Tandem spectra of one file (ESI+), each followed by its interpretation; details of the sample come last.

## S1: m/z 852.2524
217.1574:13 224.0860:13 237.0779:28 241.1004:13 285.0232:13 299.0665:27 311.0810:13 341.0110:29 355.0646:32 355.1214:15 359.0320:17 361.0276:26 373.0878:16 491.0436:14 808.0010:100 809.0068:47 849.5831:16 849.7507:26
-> Ion formula probably C44H44NaO16+. What was isolated is the M+1 isotope of that ion. Retention 11.2 min.

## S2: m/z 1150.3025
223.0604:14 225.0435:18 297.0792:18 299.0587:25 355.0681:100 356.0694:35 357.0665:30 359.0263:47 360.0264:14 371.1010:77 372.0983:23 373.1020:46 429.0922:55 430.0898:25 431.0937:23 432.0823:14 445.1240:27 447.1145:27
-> Reads as siloxane background ion. (p = 0.95). Retention 11.2 min.

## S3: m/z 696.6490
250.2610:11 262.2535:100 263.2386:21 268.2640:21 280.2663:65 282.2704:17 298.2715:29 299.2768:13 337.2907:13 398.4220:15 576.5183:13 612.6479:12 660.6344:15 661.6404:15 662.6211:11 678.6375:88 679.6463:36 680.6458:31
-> Neutral losses: H2O to 678.6375. Tentatively the lipid Cer 43:1;O4 (C43H85NO5, [M+H]+). Retention 11.4 min.

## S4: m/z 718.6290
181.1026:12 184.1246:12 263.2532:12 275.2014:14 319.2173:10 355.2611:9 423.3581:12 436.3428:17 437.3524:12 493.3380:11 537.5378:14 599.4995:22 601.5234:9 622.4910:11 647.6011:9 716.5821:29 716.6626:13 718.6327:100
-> Ion formula probably C43H85NNaO5+. This ion alone may not settle the call. Retention 11.4 min.

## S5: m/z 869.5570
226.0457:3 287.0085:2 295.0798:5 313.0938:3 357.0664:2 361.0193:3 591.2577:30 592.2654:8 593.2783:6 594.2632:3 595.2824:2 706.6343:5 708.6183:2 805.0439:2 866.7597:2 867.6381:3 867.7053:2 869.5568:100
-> Ion formula probably C55H73N4O5+. (p = 0.57). Retention 11.6 min.

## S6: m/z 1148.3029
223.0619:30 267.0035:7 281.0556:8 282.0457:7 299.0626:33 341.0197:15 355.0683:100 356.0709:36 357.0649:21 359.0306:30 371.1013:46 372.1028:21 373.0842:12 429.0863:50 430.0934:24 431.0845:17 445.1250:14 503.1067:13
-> Reads as siloxane background ion. (p = 0.95). Retention 11.7 min.

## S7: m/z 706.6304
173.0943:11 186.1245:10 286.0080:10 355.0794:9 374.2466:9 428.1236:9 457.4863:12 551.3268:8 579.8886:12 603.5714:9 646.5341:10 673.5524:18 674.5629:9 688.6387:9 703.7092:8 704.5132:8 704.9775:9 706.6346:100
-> Ion formula probably C42H85NNaO5+. This ion alone may not settle the call. Retention 11.7 min.

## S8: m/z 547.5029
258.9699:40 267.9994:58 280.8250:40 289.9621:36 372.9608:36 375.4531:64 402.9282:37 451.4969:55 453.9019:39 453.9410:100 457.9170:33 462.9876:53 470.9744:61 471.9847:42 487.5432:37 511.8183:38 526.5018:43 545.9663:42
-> Reads as inorganic or metal-containing ion. (p = 0.65). Retention 12.5 min.

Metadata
MS platform: maXis
Run type: blank
Method: C18 reversed phase, ESI, maXis Q-TOF
Study: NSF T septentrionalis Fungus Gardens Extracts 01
